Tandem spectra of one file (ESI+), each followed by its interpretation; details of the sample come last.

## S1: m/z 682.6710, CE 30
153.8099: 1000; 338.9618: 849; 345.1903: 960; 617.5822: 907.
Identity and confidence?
Likely inorganic or metal-containing ion. Observed at 20.2 min.

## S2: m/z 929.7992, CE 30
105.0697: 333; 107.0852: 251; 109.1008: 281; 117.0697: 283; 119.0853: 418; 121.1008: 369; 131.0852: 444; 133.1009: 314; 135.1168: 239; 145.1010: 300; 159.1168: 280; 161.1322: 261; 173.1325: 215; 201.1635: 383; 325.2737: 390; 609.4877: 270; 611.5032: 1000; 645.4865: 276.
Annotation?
Fragments with one fitting formula: 173.1325 C13H17+, 161.1322 C12H17+, 159.1168 C12H15+, 145.1010 C11H13+, 135.1168 C10H15+, 133.1009 C10H13+, 131.0852 C10H11+, 121.1008 C9H13+, 119.0853 C9H11+, 117.0697 C9H9+, 109.1008 C8H13+, 107.0852 C8H11+, 105.0697 C8H9+. No formula scored well. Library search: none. Observed at 20.2 min.

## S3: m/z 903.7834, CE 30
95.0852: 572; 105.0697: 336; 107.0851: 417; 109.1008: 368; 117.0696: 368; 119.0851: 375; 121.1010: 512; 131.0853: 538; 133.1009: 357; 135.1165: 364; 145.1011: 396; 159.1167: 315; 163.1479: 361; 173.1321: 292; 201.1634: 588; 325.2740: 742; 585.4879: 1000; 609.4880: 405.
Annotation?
Ion formula probably C56H104NO7+. Observed at 20.1 min.

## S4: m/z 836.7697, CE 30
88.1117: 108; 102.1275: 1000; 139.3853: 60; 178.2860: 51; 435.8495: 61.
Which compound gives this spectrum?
Ion formula probably C52H102NO6+. Observed at 20.1 min.

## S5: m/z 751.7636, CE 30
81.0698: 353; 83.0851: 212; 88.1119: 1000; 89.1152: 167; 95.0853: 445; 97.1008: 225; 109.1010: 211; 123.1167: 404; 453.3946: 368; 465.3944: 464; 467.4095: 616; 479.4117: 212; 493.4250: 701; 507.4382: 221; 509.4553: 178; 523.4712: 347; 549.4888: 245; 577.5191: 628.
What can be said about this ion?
Fragments with one fitting formula: 123.1167 C9H15+, 109.1010 C8H13+, 97.1008 C7H13+, 95.0853 C7H11+, 88.1119 C5H14N+, 83.0851 C6H11+, 81.0698 C6H9+. No formula scored well. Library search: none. The spectrum may be mixed. Observed at 20.2 min.

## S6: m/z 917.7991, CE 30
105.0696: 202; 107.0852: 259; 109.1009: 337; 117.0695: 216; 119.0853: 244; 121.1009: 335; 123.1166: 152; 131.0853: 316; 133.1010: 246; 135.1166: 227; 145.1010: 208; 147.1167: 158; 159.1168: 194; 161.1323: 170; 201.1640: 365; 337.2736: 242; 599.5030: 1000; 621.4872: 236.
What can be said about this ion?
Ion formula probably C57H106NO7+. The spectrum may be mixed. Observed at 20.2 min.

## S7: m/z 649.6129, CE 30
69.0698: 456 C5H9+; 71.0855: 460 C5H11+; 81.0701: 417 C6H9+; 83.0854: 646 C6H11+; 85.1014: 321 C6H13+; 88.1121: 337; 97.1012: 1000 C7H13+; 102.1273: 278; 111.1169: 603 C8H15+; 121.1010: 496 C9H13+; 135.1176: 395 C10H15+; 149.1326: 326 C11H17+; 151.1469: 283 C11H19+; 209.9623: 287; 233.2273: 701; 251.2379: 652.
Which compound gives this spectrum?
Ion formula probably C42H81O4+. Observed at 20.2 min.

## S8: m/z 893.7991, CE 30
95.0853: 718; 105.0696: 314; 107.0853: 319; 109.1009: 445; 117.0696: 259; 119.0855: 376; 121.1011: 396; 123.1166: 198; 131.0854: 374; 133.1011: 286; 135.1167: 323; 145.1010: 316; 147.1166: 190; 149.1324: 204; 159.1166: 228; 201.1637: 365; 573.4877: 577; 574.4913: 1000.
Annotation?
Ion formula probably C55H106NO7+. What was isolated is the M+1 isotope of that ion. The spectrum may be mixed. Observed at 20.2 min.

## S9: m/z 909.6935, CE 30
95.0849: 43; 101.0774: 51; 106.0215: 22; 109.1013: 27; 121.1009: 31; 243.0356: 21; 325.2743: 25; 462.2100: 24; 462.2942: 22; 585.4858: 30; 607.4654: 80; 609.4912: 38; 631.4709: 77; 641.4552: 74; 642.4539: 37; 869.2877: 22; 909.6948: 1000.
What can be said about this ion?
Composition C58H94NaO6+; not identified further. This ion alone may not settle the call. Observed at 20.1 min.

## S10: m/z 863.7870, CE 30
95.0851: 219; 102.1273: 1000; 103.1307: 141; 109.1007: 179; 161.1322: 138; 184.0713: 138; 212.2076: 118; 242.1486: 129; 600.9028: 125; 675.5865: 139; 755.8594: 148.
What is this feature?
Composition C54H104NO6+; not identified further. What was isolated is the M+1 isotope of that ion. Observed at 20.1 min.

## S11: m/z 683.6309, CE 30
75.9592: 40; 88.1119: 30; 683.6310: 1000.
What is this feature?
Composition C44H84NaO3+; not identified further. This ion alone may not settle the call. Observed at 20.2 min.

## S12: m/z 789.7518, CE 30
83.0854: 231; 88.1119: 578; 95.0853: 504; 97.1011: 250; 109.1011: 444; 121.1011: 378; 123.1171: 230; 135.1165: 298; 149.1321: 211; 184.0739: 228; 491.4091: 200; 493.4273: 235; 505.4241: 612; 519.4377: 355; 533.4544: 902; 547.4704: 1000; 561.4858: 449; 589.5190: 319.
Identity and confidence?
Fragments with one fitting formula: 149.1321 C11H17+, 135.1165 C10H15+, 121.1011 C9H13+, 109.1011 C8H13+, 97.1011 C7H13+, 95.0853 C7H11+, 88.1119 C5H14N+, 83.0854 C6H11+. No formula scored well. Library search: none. Observed at 20.1 min.

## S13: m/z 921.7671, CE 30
97.1013: 235 C7H13+; 105.0700: 279 C8H9+; 107.0857: 331 C8H11+; 109.1013: 426 C8H13+; 117.0699: 449 C9H9+; 121.1012: 379 C9H13+; 131.0860: 264 C10H11+; 133.1015: 263 C10H13+; 135.1168: 425 C10H15+; 339.2875: 270; 600.5021: 575; 601.5082: 520 C41H65N2O+; 602.5164: 541 C41H66N2O+•; 603.5340: 999 C39H71O4+; 604.5381: 1000; 605.5498: 282 C39H73O4+; 606.5566: 309; 616.5425: 207 C43H70NO+.
Annotation?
Ion formula probably C58H101N2O6+. This ion alone may not settle the call. Observed at 20.2 min.

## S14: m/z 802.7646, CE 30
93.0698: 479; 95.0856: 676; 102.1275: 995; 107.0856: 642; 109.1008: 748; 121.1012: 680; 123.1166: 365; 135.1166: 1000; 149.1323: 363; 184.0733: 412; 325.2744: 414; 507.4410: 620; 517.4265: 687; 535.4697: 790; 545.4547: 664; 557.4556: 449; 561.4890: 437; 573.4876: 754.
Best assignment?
Fragments with one fitting formula: 149.1323 C11H17+, 135.1166 C10H15+, 123.1166 C9H15+, 121.1012 C9H13+, 109.1008 C8H13+, 107.0856 C8H11+, 102.1275 C6H16N+, 95.0856 C7H11+, 93.0698 C7H9+. No formula scored well. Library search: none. The spectrum may be mixed. Observed at 20.1 min.

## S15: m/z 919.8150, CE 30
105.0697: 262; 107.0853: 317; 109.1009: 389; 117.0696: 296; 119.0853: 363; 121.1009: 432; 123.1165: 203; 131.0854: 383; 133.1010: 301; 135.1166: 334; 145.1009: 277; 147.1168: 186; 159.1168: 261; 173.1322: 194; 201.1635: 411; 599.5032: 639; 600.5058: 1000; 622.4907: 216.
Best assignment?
Fragments with one fitting formula: 173.1322 C13H17+, 159.1168 C12H15+, 147.1168 C11H15+, 145.1009 C11H13+, 135.1166 C10H15+, 133.1010 C10H13+, 131.0854 C10H11+, 123.1165 C9H15+, 121.1009 C9H13+, 119.0853 C9H11+, 117.0696 C9H9+, 109.1009 C8H13+, 107.0853 C8H11+, 105.0697 C8H9+. No formula scored well. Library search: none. The spectrum may be mixed. Observed at 20.2 min.

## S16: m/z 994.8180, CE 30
107.0859: 78 C8H11+; 109.1013: 130 C8H13+; 111.1169: 47 C8H15+; 121.1010: 155 C9H13+; 123.1171: 81 C9H15+; 135.1173: 113 C10H15+; 149.1322: 76 C11H17+; 289.2923: 50; 307.2994: 394 C21H39O+; 310.3102: 1000 C20H40NO+; 337.2732: 49 C21H37O3+; 560.5745: 190 C38H74NO+; 587.5388: 197 C39H71O3+; 658.5518: 303 C38H77NO5P+.
Annotation?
Ion C59H113NO8P+, likely [M+H]+ of C59H112NO8P; structure open. Observed at 20.2 min.
Possible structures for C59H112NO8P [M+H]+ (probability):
- CCCCCC=CCC=CCCCCCCCC(=O)OC(COCCCCCCCCCCC=CCCCCCC)COP(=O)(O)OCCNC(=O)CCCCCCCCCCCCCCCCC, p=30%
- none of these, p=70%

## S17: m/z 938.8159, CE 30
102.0161: 66; 102.1275: 1000; 172.9693: 63; 190.1228: 65 C12H16NO+; 328.3670: 76; 434.0790: 83; 547.2012: 71; 601.5157: 91; 603.5375: 118 C42H69NO+•.
Best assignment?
Ion formula probably C60H108NO6+. This scan alone may not settle the call. Observed at 20.2 min.

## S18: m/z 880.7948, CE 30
93.0696: 511 C7H9+; 95.0852: 848 C7H11+; 105.0698: 322 C8H9+; 107.0851: 414 C8H11+; 109.1009: 631 C8H13+; 119.0851: 428 C9H11+; 121.1011: 655 C9H13+; 123.1170: 315 C9H15+; 131.0852: 298 C10H11+; 133.1008: 319 C10H13+; 135.1167: 415 C10H15+; 147.1167: 341 C11H15+; 161.1322: 413 C12H17+; 163.1480: 317 C12H19+; 559.4703: 542; 585.4880: 1000; 587.5034: 597; 621.4874: 483.
Identity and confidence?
Ion formula probably C54H106NO7+. This ion alone may not settle the call. The spectrum may be mixed. Observed at 20.1 min.

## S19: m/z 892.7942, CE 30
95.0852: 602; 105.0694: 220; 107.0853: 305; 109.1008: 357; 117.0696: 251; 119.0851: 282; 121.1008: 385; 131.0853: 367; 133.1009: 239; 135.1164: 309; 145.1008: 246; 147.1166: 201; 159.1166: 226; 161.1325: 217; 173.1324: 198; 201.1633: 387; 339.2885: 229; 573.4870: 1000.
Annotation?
Fragments with one fitting formula: 173.1324 C13H17+, 161.1325 C12H17+, 159.1166 C12H15+, 147.1166 C11H15+, 145.1008 C11H13+, 135.1164 C10H15+, 133.1009 C10H13+, 131.0853 C10H11+, 121.1008 C9H13+, 119.0851 C9H11+, 117.0696 C9H9+, 109.1008 C8H13+, 107.0853 C8H11+, 105.0694 C8H9+, 95.0852 C7H11+. No formula scored well. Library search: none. The spectrum may be mixed. Observed at 20.1 min.

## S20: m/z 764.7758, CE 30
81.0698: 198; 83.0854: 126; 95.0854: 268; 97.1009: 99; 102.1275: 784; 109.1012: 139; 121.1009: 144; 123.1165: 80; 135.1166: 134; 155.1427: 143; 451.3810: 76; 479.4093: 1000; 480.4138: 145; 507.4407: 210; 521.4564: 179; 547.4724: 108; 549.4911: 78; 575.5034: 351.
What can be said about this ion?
Fragments with one fitting formula: 155.1427 C10H19O+, 135.1166 C10H15+, 123.1165 C9H15+, 121.1009 C9H13+, 109.1012 C8H13+, 102.1275 C6H16N+, 97.1009 C7H13+, 95.0854 C7H11+, 83.0854 C6H11+, 81.0698 C6H9+. No formula scored well. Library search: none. The spectrum may be mixed. Observed at 20.1 min.

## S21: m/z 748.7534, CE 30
88.1119: 1000 C5H14N+.
Which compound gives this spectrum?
Ion formula probably C49H98NO3+. This scan alone may not settle the call. Observed at 20.2 min.

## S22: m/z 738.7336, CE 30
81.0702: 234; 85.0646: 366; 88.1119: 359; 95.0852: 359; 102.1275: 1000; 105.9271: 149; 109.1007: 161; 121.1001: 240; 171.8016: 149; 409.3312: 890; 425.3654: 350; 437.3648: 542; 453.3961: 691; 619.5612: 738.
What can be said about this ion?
Fragments with one fitting formula: 109.1007 C8H13+, 102.1275 C6H16N+, 95.0852 C7H11+, 88.1119 C5H14N+, 85.0646 C5H9O+. No formula scored well. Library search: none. Observed at 20.2 min.

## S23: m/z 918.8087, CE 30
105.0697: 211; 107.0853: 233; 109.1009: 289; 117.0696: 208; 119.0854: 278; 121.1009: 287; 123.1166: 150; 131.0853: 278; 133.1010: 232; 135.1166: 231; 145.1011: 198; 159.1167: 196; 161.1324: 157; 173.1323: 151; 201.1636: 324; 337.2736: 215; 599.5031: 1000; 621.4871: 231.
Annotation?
Fragments with one fitting formula: 173.1323 C13H17+, 161.1324 C12H17+, 159.1167 C12H15+, 145.1011 C11H13+, 135.1166 C10H15+, 133.1010 C10H13+, 131.0853 C10H11+, 123.1166 C9H15+, 121.1009 C9H13+, 119.0854 C9H11+, 117.0696 C9H9+, 109.1009 C8H13+, 107.0853 C8H11+, 105.0697 C8H9+. No formula scored well. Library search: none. The spectrum may be mixed. Observed at 20.2 min.

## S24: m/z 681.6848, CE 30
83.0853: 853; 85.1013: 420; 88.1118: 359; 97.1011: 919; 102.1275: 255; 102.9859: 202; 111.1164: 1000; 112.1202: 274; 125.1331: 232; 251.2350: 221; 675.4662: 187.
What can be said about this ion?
Fragments with one fitting formula: 111.1164 C8H15+, 102.1275 C6H16N+, 97.1011 C7H13+, 88.1118 C5H14N+, 85.1013 C6H13+, 83.0853 C6H11+. Tentative formulas, best first: C43H89N2O3+, score 0.14. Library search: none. The spectrum may be mixed. Observed at 20.2 min.

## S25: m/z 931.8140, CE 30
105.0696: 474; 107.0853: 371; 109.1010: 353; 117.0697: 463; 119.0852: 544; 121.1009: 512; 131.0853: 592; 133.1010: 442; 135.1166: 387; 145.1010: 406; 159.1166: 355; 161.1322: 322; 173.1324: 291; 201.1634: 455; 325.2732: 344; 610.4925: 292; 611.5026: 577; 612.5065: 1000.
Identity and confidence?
Fragments with one fitting formula: 173.1324 C13H17+, 161.1322 C12H17+, 159.1166 C12H15+, 145.1010 C11H13+, 135.1166 C10H15+, 133.1010 C10H13+, 131.0853 C10H11+, 121.1009 C9H13+, 119.0852 C9H11+, 117.0697 C9H9+, 109.1010 C8H13+, 107.0853 C8H11+, 105.0696 C8H9+. No formula scored well. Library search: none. The spectrum may be mixed. Observed at 20.2 min.

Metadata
Organism or sample type: Caenorhabditis elegans
Instrument: Thermo Orbitrap ID-X Tribrid
Method: positive mode lipidomics, C18
Time: day 1 adult
Medium: NGM plates with OP50, 51 mM NaCl
Material: whole worms (day 1 adults)
Genotype: wild type
Run details: sample source: C.Elegans tissue
Title: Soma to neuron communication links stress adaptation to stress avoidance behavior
